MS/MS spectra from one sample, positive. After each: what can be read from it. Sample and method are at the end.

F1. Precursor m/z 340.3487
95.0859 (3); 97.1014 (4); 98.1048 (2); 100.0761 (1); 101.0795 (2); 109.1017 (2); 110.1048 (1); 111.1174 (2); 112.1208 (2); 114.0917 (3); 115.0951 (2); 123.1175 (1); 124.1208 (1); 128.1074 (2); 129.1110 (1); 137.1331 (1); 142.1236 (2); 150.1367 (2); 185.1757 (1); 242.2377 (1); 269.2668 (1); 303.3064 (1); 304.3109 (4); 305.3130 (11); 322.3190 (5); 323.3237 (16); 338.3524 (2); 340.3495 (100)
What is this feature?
Tentative composition C22H44NO+. What was isolated is the M+2 isotope of that ion. RT = 14.3 min

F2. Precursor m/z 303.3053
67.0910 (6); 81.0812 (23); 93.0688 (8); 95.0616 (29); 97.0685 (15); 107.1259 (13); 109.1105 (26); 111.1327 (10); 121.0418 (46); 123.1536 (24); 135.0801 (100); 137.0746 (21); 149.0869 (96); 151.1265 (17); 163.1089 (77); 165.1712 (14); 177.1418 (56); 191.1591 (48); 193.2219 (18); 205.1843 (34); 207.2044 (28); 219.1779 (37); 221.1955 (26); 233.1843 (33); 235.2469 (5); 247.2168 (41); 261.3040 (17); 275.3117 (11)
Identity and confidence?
Ion formula C22H39+; adduct and structure open. A better scan would help confirm this. Some main peaks are unassigned, so the spectrum may be mixed. RT = 14.3 min

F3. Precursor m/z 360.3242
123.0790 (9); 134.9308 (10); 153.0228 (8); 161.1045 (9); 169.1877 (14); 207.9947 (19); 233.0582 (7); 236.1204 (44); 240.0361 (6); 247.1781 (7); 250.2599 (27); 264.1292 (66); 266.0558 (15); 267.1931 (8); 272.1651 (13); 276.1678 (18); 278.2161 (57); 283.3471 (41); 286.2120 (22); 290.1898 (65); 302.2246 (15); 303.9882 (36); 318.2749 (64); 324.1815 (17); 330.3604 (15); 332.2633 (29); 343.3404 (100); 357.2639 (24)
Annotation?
Ion formula C22H43NNaO+; adduct and structure open. Another ion of the same compound would help confirm this. Some main peaks are unassigned, so the spectrum may be mixed. RT = 14.3 min

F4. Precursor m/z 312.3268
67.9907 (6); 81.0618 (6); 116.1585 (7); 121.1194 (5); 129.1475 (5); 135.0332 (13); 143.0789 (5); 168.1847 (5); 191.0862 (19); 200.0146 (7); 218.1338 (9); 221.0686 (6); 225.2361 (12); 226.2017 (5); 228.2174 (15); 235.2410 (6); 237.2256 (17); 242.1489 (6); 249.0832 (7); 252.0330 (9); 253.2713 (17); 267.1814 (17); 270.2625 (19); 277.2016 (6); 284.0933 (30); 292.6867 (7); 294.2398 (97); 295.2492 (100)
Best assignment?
Tentative composition C20H42NO+. A better scan would help confirm this. Some main peaks are unassigned, so the spectrum may be mixed. RT = 14.4 min

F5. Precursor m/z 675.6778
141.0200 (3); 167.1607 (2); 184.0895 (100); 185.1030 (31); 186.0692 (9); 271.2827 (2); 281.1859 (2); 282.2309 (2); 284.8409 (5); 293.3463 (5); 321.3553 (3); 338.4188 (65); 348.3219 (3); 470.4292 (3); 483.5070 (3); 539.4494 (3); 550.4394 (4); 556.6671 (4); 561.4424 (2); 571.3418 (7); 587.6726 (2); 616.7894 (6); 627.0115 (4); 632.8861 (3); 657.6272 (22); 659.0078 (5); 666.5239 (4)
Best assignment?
Tentative composition C44H87N2O2+. Another ion of the same compound would help confirm this. RT = 14.5 min

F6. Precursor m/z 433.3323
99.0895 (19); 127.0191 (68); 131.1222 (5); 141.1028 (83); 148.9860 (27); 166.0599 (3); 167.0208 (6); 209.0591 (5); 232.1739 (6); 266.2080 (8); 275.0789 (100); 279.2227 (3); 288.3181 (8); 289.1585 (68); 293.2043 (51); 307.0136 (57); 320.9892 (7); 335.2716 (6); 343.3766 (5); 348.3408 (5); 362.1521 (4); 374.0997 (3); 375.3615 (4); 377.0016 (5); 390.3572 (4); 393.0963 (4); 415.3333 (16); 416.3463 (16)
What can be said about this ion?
Tentative composition C27H45O4+. A better scan would help confirm this. Some main peaks are unassigned, so the spectrum may be mixed. RT = 14.6 min

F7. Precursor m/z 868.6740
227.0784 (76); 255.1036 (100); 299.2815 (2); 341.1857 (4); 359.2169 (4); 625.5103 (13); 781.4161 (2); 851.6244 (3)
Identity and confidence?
Ion formula C46H94NO13+; adduct and structure open. A better scan would help confirm this. RT = 14.7 min

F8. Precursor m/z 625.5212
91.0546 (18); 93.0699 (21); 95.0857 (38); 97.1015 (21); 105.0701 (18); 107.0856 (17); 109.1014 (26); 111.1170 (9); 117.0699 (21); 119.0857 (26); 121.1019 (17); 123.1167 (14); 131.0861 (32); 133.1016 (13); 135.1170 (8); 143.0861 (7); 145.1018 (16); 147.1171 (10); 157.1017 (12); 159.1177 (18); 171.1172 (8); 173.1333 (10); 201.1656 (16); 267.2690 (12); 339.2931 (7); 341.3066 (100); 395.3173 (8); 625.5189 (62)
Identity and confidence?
Tentative composition C41H69O4+. RT = 14.8 min.
Annotated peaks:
  m/z 91.0546 C7H7+
  m/z 93.0699 C7H9+
  m/z 95.0857 C7H11+
  m/z 97.1015 C7H13+
  m/z 105.0701 C8H9+
  m/z 107.0856 C8H11+
  m/z 109.1014 C8H13+
  m/z 111.1170 C8H15+
  m/z 117.0699 C9H9+
  m/z 119.0857 C9H11+
  m/z 121.1019 C9H13+
  m/z 123.1167 C9H15+
  m/z 131.0861 C10H11+
  m/z 133.1016 C10H13+
  m/z 135.1170 C10H15+
  m/z 143.0861 C11H11+
  m/z 145.1018 C11H13+
  m/z 147.1171 C11H15+
  m/z 157.1017 C12H13+
  m/z 159.1177 C12H15+
  m/z 171.1172 C13H15+
  m/z 173.1333 C13H17+
  m/z 267.2690 C18H35O+
  m/z 341.3066 C21H41O3+
  m/z 395.3173 C24H43O4+
  m/z 625.5189 C41H69O4+ (precursor)

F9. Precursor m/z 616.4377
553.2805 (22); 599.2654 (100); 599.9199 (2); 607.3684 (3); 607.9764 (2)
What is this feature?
Ion formula C40H58NO4+; adduct and structure open. A better scan would help confirm this. Some main peaks are unassigned, so the spectrum may be mixed. RT = 14.8 min

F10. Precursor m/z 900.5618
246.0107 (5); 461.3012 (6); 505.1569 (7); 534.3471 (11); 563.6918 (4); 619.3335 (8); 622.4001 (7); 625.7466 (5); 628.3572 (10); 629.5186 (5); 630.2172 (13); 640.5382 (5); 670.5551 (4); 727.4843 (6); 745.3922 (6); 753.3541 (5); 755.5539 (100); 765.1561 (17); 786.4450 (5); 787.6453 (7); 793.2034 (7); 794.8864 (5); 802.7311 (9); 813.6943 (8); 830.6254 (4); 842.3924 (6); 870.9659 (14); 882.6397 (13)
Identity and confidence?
Ion formula C47H83NO13P+; adduct and structure open. Another ion of the same compound would help confirm this. RT = 14.9 min

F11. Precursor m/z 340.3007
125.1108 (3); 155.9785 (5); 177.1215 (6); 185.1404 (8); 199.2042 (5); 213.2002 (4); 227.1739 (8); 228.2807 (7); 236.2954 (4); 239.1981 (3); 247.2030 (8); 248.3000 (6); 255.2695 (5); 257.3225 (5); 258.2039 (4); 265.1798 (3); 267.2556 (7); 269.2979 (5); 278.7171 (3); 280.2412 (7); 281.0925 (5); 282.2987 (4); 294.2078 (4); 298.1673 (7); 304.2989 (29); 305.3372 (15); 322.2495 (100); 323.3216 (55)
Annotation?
Ion formula C24H38N+; adduct and structure open. A better scan would help confirm this. Some main peaks are unassigned, so the spectrum may be mixed. RT = 15.0 min

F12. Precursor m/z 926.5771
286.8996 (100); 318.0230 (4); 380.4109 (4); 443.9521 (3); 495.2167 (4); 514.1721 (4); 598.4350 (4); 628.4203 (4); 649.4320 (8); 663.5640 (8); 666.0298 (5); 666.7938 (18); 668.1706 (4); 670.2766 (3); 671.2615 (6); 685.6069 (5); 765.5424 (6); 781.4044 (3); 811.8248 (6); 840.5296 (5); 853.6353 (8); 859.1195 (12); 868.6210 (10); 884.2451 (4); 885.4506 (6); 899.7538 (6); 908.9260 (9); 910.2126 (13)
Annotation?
Tentative composition C49H85NO13P+. Some main peaks are unassigned, so the spectrum may be mixed. RT = 15.1 min

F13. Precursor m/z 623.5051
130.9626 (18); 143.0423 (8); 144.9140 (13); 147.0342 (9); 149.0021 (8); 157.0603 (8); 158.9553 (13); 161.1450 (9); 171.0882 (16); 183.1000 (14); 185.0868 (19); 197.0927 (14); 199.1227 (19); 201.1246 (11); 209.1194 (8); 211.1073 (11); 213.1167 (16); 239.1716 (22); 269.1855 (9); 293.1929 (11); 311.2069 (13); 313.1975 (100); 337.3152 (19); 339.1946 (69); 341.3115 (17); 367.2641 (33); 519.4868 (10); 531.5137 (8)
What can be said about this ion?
Ion formula C41H67O4+; adduct and structure open. A better scan would help confirm this. RT = 15.1 min

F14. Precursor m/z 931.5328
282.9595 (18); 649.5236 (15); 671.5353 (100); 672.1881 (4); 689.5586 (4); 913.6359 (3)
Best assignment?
Ion C49H81NaO13P+, likely [M+Na]+ of C49H81O13P; structure open. A better scan would help confirm this. Estimated probability 0.92. RT = 15.1 min.
Annotated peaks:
  m/z 649.5236 C43H69O4+

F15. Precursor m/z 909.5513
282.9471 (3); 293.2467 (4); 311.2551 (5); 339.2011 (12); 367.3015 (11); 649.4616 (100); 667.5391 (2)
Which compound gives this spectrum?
A weak lead: PI 40:7, C49H81O13P, [M+H]+. A better scan would help confirm this. Estimated probability 0.67. RT = 15.1 min.
Annotated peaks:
  m/z 339.2011 C15H31O8+
  m/z 367.3015 C26H39O+
  m/z 649.4616 C38H66O6P+

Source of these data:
Source: Homo sapiens
MS platform: LTQ Orbitrap Velos
Material: cells
Strain: HEK293T-ACE2
Treatment: mock infection
Project: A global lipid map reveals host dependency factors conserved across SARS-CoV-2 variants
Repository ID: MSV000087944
